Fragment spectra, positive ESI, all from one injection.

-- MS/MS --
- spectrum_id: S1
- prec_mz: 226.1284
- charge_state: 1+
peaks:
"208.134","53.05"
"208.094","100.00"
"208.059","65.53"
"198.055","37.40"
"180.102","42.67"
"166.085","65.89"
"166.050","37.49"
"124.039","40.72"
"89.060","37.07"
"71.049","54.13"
No confident formula. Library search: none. tR 1.1 min.

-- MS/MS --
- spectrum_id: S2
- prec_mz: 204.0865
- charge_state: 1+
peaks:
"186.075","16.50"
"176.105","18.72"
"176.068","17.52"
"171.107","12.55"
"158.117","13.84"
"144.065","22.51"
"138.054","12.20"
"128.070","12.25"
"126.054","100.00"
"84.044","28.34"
Neutral losses: H2O to 186.075, C2H4O2 to 144.065. Ranked ion formulas (unconfirmed): C8H14NO5+, score 0.91. Assuming C8H14NO5+: peaks explained: 186.075 C8H12NO4+, 144.065 C6H10NO3+, 138.054 C7H8NO2+, 128.070 C6H10NO2+, 126.054 C6H8NO2+, 84.044 C4H6NO+. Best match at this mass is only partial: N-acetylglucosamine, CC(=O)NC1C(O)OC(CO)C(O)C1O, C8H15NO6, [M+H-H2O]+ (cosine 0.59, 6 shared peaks). tR 1.2 min.

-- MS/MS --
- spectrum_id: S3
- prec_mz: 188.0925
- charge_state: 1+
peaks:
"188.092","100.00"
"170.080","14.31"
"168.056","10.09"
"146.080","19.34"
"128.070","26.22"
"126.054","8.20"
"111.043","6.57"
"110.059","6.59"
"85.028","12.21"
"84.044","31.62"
Neutral losses: H2O to 170.080, C2H2O to 146.080. Low-mass fragments fit 170.080 C8H12NO3+, 146.080 C6H12NO3+, 128.070 C6H10NO2+, 126.054 C6H8NO2+, 111.043 C6H7O2+, 110.059 C6H8NO+, 85.028 C4H5O2+, 84.044 C4H6NO+. Commonly read as 84.044 (glutamate or glutamine fragment), though other structures fit. No confident formula. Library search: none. tR 1.2 min.

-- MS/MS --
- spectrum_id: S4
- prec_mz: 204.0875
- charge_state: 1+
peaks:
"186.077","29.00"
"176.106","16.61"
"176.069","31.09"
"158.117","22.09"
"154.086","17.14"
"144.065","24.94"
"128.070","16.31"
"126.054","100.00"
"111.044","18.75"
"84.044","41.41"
Neutral losses: H2O to 186.077, C2H4O2 to 144.065. Low-mass fragments fit 144.065 C6H10NO3+, 128.070 C6H10NO2+, 126.054 C6H8NO2+, 111.044 C6H7O2+, 84.044 C4H6NO+. Commonly read as 84.044 (glutamate or glutamine fragment), though other structures fit. No confident formula. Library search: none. tR 1.2 min.

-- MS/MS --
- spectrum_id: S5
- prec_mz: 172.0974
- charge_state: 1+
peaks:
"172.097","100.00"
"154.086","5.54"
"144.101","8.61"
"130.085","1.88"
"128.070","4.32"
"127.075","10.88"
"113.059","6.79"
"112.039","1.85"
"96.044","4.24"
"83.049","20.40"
C8H14NO3+; most likely C8H13NO3 as [M+H]+. No structure assigned. Estimated probability 0.81. tR 1.2 min.
Possible structures for C8H13NO3 [M+H]+ (probability): 1,4-dioxa-8-azaspiro[4.5]decane-8-carbaldehyde, O=CN1CCC2(CC1)OCCO2 34% | 1,4-dioxa-9-azaspiro[4.5]decane-9-carbaldehyde, O=CN1CCCC2(C1)OCCO2 7% | other 59%
Fragment ions: 83.049: C5H7O+ (loss of C3H7NO2) | 96.044: C5H6NO+ (loss of C3H8O2) | 112.039: C5H6NO2+ (loss of C3H8O) | 113.059: C6H9O2+ (loss of C2H5NO) | 127.075: C7H11O2+ (loss of CH3NO) | 128.070: C6H10NO2+ (loss of C2H4O) | 130.085: C6H12NO2+ (loss of C2H2O) | 144.101: C7H14NO2+ (loss of CO) | 154.086: C8H12NO2+ (loss of H2O) | 172.097: C8H14NO3+ (precursor)

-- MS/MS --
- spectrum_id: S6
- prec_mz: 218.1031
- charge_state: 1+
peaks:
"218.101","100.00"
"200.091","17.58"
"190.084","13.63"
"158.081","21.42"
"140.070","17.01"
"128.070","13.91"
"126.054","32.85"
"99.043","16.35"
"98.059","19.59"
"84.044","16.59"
Neutral losses: H2O to 200.091, C2H4O2 to 158.081. Low-mass fragments fit 158.081 C7H12NO3+, 140.070 C7H10NO2+, 128.070 C6H10NO2+, 126.054 C6H8NO2+, 99.043 C5H7O2+, 98.059 C5H8NO+, 84.044 C4H6NO+. Commonly read as 84.044 (glutamate or glutamine fragment), though other structures fit. No confident formula. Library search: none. tR 1.2 min.

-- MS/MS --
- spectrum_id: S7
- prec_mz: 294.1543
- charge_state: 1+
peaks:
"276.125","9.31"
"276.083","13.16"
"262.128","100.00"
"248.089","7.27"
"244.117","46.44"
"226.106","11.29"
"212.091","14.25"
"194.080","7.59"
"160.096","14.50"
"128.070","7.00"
C12H24NO7+; most likely C12H23NO7 as [M+H]+. No structure assigned. Estimated probability 0.84. tR 1.3 min.
Possible structures for C12H23NO7 [M+H]+ (probability): COC1OC(C)C(NC(=O)C(O)CCO)C(O)C1OC 8% | COC1OC(CO)C(O)C(O)C1CC1NCC(O)C1O 7% | other 85%
Fragment ions: 128.070: C6H10NO2+ (loss of C6H14O5) | 160.096: C7H14NO3+ (loss of C5H10O4) | 194.080: C10H12NO3+ (loss of C2H12O4) | 212.091: C10H14NO4+ (loss of C2H10O3) | 226.106: C11H16NO4+ (loss of CH8O3) | 244.117: C11H18NO5+ (loss of CH6O2) | 262.128: C11H20NO6+ (loss of CH4O)

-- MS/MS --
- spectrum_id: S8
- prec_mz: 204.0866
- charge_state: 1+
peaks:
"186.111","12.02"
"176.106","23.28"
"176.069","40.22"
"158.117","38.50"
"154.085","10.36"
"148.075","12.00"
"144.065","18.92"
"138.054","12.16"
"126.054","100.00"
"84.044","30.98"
Best ion formula, uncertain: C8H14NO5+. Estimated probability 0.89. tR 1.4 min.
Fragment ions: 84.044: C4H6NO+ (loss of C4H8O4) | 126.054: C6H8NO2+ (loss of C2H6O3) | 138.054: C7H8NO2+ (loss of CH6O3) | 144.065: C6H10NO3+ (loss of C2H4O2)

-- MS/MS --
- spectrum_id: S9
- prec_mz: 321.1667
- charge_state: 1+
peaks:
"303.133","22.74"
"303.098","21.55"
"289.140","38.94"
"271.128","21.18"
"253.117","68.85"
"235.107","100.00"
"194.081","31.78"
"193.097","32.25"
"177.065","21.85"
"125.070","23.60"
C13H25N2O7+; most likely C13H24N2O7 as [M+H]+. No structure assigned. Estimated probability 0.87. tR 1.5 min.
Fragment ions: 125.070: C6H9N2O+ (loss of C7H16O6) | 193.097: C10H13N2O2+ (loss of C3H12O5) | 194.081: C10H12NO3+ (loss of C3H13NO4) | 235.107: C12H15N2O3+ (loss of CH10O4) | 253.117: C12H17N2O4+ (loss of CH8O3) | 271.128: C12H19N2O5+ (loss of CH6O2)

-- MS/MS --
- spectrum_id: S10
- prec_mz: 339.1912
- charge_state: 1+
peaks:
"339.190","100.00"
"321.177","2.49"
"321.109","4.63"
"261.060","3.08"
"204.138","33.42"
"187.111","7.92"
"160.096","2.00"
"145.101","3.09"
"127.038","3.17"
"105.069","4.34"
Ranked ion formulas (unconfirmed): C17H27N2O5+, score 0.63. Assuming C17H27N2O5+: fragment formulas: 204.138 C13H18NO+, 187.111 C13H15O+, 160.096 C7H14NO3+, 145.101 C11H13+, 127.038 C6H7O3+, 105.069 C8H9+. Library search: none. tR 1.5 min.

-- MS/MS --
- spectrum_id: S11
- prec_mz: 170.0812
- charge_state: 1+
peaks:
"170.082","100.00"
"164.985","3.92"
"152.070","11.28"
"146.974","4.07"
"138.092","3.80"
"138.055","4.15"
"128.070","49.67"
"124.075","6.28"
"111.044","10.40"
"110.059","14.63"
Neutral losses: H2O to 152.070, C2H2O to 128.070, CH2O2 to 124.075, C2H4O2 to 110.059. Ranked ion formulas (unconfirmed): C8H12NO3+, score 0.94. If right, neutral C8H11NO3, [M+H]+. Assuming C8H12NO3+: fragments: 152.070 C8H10NO2+, 138.055 C7H8NO2+, 128.070 C6H10NO2+, 124.075 C7H10NO+, 111.044 C6H7O2+, 110.059 C6H8NO+. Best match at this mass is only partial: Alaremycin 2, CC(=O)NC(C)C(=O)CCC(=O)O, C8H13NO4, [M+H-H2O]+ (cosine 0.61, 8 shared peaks). tR 1.6 min.

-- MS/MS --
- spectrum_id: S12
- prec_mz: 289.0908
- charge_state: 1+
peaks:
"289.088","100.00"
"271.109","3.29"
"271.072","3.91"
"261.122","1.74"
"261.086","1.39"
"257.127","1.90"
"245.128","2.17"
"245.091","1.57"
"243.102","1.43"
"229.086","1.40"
No confident formula. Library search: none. tR 1.7 min.

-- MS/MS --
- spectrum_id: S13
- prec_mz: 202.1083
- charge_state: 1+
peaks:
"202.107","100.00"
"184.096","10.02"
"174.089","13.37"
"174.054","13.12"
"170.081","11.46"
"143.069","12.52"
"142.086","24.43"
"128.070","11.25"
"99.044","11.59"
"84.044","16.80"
Neutral losses: H2O to 184.096, CH4O to 170.081. Low-mass fragments fit 143.069 C7H11O3+, 142.086 C7H12NO2+, 128.070 C6H10NO2+, 99.044 C5H7O2+, 84.044 C4H6NO+. Commonly read as 84.044 (glutamate or glutamine fragment), though other structures fit. No confident formula. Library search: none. tR 1.7 min.

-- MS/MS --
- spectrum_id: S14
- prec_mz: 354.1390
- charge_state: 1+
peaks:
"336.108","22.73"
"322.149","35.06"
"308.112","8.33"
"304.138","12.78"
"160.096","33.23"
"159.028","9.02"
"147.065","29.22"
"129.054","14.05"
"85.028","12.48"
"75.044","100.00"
Ranked ion formulas (unconfirmed): C13H24NO10+, score 0.79. Assuming C13H24NO10+: assigned ions: 160.096 C7H14NO3+, 159.028 C6H7O5+, 147.065 C6H11O4+, 129.054 C6H9O3+, 85.028 C4H5O2+, 75.044 C3H7O2+. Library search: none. tR 1.7 min.

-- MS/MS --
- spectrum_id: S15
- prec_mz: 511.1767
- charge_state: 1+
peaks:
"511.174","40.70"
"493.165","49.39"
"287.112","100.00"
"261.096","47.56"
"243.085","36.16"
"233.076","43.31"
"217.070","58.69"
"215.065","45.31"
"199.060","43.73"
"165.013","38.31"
Neutral losses: H2O to 493.165. No confident formula. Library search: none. tR 1.7 min.

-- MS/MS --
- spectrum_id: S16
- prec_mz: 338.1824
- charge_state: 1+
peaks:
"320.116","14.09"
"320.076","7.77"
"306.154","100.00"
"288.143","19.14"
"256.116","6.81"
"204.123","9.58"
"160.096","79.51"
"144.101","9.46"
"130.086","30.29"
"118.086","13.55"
Low-mass fragments fit 160.096 C7H14NO3+, 144.101 C7H14NO2+, 130.086 C6H12NO2+, 118.086 C5H12NO2+. No confident formula. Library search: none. tR 1.8 min.

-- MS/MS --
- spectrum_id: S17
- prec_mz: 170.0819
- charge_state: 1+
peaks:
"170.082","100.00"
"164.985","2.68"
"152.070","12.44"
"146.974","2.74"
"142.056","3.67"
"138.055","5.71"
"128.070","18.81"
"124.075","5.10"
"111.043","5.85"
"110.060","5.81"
Neutral losses: H2O to 152.070, CH4O to 138.055, C2H2O to 128.070, C2H4O2 to 110.060. Low-mass fragments fit 152.070 C8H10NO2+, 138.055 C7H8NO2+, 128.070 C6H10NO2+, 124.075 C7H10NO+, 111.043 C6H7O2+, 110.060 C6H8NO+. No confident formula. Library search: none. tR 1.8 min.

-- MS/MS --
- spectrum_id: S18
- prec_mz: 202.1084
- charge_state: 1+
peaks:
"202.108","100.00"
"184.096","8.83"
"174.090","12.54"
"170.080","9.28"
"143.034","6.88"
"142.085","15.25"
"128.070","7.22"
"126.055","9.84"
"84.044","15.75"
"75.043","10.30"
Neutral losses: C3H9N to 143.034. Low-mass fragments fit 174.090 C11H12NO+, 142.085 C7H12NO2+, 128.070 C6H10NO2+, 126.055 C6H8NO2+, 84.044 C4H6NO+, 75.043 C3H7O2+. Commonly read as 84.044 (glutamate or glutamine fragment), though other structures fit. No confident formula. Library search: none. tR 1.8 min.

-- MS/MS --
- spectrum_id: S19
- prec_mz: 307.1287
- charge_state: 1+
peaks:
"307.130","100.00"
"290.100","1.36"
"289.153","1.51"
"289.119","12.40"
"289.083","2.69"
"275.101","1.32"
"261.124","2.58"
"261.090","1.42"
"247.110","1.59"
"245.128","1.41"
Neutral losses: NH3 to 290.100, CH4O to 275.101. No confident formula. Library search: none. tR 1.8 min.

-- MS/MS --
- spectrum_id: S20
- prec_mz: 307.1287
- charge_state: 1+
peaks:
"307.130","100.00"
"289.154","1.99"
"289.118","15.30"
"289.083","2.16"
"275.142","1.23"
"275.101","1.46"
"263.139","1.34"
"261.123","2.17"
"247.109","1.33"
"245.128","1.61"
Neutral losses: H2O to 289.118, CH2O2 to 261.123. No confident formula. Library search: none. tR 1.9 min.

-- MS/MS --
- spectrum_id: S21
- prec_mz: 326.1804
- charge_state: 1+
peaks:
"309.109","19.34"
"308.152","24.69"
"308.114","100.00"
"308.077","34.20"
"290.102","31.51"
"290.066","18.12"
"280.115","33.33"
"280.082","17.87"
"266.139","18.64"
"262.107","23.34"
No confident formula. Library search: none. tR 1.9 min.

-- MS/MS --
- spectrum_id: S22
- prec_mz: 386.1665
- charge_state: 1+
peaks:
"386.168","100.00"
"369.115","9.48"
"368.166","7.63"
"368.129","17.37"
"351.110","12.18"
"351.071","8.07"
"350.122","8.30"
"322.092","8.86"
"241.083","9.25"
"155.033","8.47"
Low-mass fragments fit 155.033 C7H7O4+. No confident formula. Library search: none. tR 1.9 min.

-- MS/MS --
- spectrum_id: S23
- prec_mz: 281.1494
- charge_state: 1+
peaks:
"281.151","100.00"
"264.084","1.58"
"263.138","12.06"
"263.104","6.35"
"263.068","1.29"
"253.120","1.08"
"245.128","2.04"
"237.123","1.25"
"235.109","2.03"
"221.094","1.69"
Neutral losses: H2O to 263.138, 2 H2O to 245.128. No confident formula. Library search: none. tR 1.9 min.

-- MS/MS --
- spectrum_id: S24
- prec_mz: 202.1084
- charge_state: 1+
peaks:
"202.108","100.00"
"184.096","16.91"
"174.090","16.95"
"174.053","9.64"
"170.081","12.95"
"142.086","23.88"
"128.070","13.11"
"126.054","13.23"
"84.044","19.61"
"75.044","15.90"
Neutral losses: H2O to 184.096. Low-mass fragments fit 170.081 C8H12NO3+, 142.086 C7H12NO2+, 128.070 C6H10NO2+, 126.054 C6H8NO2+, 84.044 C4H6NO+, 75.044 C3H7O2+. Commonly read as 84.044 (glutamate or glutamine fragment), though other structures fit. No confident formula. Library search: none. tR 1.9 min.

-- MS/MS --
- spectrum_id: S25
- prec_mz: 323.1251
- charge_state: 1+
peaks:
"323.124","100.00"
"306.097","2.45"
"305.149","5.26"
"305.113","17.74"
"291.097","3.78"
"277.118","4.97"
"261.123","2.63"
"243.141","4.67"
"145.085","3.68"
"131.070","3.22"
Neutral losses: NH3 to 306.097, H2O to 305.113, CH4O to 291.097, CH2O2 to 277.118. Low-mass fragments fit 145.085 C7H13O3+, 131.070 C6H11O3+. No confident formula. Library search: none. tR 1.9 min.

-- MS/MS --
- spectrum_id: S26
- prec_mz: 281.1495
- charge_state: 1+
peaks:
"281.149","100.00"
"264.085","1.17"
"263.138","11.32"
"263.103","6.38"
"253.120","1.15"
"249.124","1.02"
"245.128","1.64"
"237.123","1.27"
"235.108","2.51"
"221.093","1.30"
Ion formula C14H21N2O4+; adduct and structure open. This scan alone may not settle the call. Estimated probability 0.94. tR 1.9 min.
Possible structures for C14H20N2O4 [M+H]+ (probability): NCCCC(NC(Cc1ccccc1)C(=O)O)C(=O)O 13% | 2,5-bis(propylamino)terephthalic acid, CCCNc1cc(C(=O)O)c(NCCC)cc1C(=O)O 7% | other 80%
Fragment ions: 237.123: C12H17N2O3+ (loss of C2H4O) | 245.128: C14H17N2O2+ (loss of 2 H2O) | 263.138: C14H19N2O3+ (loss of H2O) | 281.149: C14H21N2O4+ (precursor)

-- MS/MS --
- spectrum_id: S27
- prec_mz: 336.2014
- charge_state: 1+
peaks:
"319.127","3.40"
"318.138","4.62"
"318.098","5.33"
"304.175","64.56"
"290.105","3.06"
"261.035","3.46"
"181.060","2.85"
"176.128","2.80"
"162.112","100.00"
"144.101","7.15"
Neutral losses: CH4O to 304.175. Ranked ion formulas (unconfirmed): C15H30NO7+, score 0.66. Assuming C15H30NO7+: fragment formulas: 304.175 C14H26NO6+, 162.112 C7H16NO3+. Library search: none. tR 1.9 min.

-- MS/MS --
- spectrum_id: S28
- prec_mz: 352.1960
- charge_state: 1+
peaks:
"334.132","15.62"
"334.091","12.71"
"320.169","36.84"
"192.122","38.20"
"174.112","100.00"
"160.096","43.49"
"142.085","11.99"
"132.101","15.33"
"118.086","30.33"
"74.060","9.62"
C15H30NO8+; most likely C15H29NO8 as [M+H]+. No structure assigned. Estimated probability 0.77. tR 2.0 min.
Fragment ions: 74.060: C3H8NO+ | 118.086: C5H12NO2+ | 132.101: C6H14NO2+ | 142.085: C7H12NO2+ | 160.096: C7H14NO3+ (loss of C8H16O5) | 174.112: C8H16NO3+ (loss of C7H14O5) | 192.122: C8H18NO4+ (loss of C7H12O4) | 320.169: C14H26NO7+ (loss of CH4O)

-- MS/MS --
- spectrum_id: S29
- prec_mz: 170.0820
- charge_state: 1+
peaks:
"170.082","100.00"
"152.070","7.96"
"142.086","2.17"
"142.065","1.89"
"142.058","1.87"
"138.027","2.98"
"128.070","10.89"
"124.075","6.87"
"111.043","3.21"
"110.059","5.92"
Neutral losses: H2O to 152.070, C2H2O to 128.070, CH2O2 to 124.075, C2H4O2 to 110.059. Low-mass fragments fit 152.070 C8H10NO2+, 142.086 C7H12NO2+, 128.070 C6H10NO2+, 124.075 C7H10NO+, 111.043 C6H7O2+, 110.059 C6H8NO+. No confident formula. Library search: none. tR 2.0 min.

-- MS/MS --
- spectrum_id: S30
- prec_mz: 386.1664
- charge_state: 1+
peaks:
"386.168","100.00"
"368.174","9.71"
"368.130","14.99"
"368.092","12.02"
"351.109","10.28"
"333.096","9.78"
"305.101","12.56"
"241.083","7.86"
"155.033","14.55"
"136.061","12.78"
Low-mass fragments fit 155.033 C7H7O4+, 136.061 C5H6N5+. Commonly read as 136.061 (protonated adenine), though other structures fit. No confident formula. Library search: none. tR 2.0 min.

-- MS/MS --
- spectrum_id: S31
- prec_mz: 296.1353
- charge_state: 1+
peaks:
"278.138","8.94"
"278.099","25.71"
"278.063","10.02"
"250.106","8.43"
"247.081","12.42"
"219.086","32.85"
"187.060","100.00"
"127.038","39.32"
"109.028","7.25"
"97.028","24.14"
Low-mass fragments fit 109.028 C6H5O2+, 97.028 C5H5O2+. No confident formula. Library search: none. tR 2.0 min.

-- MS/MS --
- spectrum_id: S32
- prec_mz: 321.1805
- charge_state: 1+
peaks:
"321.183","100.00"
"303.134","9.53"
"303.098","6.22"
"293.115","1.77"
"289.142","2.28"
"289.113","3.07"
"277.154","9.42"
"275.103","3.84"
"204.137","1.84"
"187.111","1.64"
Likely metal adduct ion. Estimated probability 0.50. tR 2.0 min.

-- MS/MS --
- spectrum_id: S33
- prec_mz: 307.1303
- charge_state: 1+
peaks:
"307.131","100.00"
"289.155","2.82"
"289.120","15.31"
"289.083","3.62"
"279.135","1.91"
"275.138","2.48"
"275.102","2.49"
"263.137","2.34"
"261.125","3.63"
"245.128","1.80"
Neutral losses: H2O to 289.120, CO to 279.135, CH4O to 275.102, CH2O2 to 261.125. Ranked ion formulas (unconfirmed): C13H24O6P+, score 0.32. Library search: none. tR 2.0 min.

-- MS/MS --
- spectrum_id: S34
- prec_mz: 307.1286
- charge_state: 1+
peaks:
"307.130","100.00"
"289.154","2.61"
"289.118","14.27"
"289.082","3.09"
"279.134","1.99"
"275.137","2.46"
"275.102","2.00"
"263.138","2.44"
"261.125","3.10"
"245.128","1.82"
Neutral losses: H2O to 289.118, CO to 279.134, CH4O to 275.102, CO2 to 263.138. No confident formula. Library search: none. tR 2.1 min.

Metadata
Source given for the study: environmental samples
Acquired on: LTQ Orbitrap Elite
Preparation in this study: Seawater dissolved organic matter extracted by PPL solid-phase extraction; DDA LC-MS/MS in positive mode on an LTQ Orbitrap Elite.
Sample metadata: material: seawater dissolved organic matter; extract: PPL solid-phase extraction; setting: coastal pier, diel sampling; method: positive mode DDA LC-MS/MS, LTQ Orbitrap Elite
Data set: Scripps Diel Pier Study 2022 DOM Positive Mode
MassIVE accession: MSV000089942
